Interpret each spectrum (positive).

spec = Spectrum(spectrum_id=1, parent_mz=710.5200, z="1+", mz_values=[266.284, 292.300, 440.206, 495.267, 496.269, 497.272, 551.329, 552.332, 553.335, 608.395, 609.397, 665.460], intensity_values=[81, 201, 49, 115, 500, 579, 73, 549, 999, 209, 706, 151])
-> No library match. Candidate ion formulas, none certain: C40H72NO9+ (score 0.69, explains 88%). If right, neutral C40H71NO9, [M+H]+. Under C40H72NO9+: main product ions: 665.460 C38H65O9+, 609.397 C34H57O9+, 553.335 C30H49O9+, 497.272 C26H41O9+, 292.300 C20H38N+, 266.284 C18H36N+. tR 3455 s.

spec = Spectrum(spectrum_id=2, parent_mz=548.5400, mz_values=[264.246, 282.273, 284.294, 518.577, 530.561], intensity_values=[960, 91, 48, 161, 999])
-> Ion formula C36H70NO2+; adduct and structure open. A better scan would help confirm this. Some main peaks are unassigned, so the spectrum may be mixed. tR 3459 s.

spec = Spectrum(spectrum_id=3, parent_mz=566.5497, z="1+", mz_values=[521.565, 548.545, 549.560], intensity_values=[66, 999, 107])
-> Ion formula probably C36H72NO3+. tR 3463 s.

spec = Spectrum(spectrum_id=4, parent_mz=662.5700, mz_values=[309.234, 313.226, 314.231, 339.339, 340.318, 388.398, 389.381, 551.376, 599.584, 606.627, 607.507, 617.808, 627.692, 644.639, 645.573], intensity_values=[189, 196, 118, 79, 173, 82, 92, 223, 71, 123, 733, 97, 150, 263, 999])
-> Ion formula probably C41H76NO5+. tR 3467 s.

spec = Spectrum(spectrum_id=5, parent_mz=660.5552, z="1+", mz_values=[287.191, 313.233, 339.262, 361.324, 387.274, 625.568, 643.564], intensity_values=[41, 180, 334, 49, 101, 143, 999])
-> Ion formula probably C41H74NO5+. A better scan would help confirm this. Some main peaks are unassigned, so the spectrum may be mixed. tR 3472 s.

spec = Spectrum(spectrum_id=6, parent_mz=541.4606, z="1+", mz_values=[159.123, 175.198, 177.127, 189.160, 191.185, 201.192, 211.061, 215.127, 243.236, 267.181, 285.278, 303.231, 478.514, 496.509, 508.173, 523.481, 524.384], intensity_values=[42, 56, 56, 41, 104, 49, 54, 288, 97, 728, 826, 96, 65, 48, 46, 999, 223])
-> Ion formula C36H61O3+; adduct and structure open. A better scan would help confirm this. Some main peaks are unassigned, so the spectrum may be mixed. tR 3474 s.

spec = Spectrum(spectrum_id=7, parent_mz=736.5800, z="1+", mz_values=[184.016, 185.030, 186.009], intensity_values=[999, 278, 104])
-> Tentatively the lipid PC O-32:0;O (C40H82NO8P, [M+H]+). A better scan would help confirm this. tR 3477 s.
Assigned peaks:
- m/z 184.016 C7H7NO3P+

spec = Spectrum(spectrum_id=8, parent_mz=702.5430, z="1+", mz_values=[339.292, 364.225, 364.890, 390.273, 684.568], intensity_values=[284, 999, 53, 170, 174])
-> Likely formula C39H76NO7P ([M+H]+, ion C39H77NO7P+). A better scan would help confirm this. tR 3480 s.
Assigned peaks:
- m/z 339.292 C24H37N+•
- m/z 364.225 C17H35NO5P+

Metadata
Species: Mus musculus
Mass spectrometer: LTQ Orbitrap Velos
Method: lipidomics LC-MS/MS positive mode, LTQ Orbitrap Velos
Time: 4 days
Material: lung
Title: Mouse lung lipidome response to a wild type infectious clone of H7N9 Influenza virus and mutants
Tags: omics, lipidomics, H7N9
MassIVE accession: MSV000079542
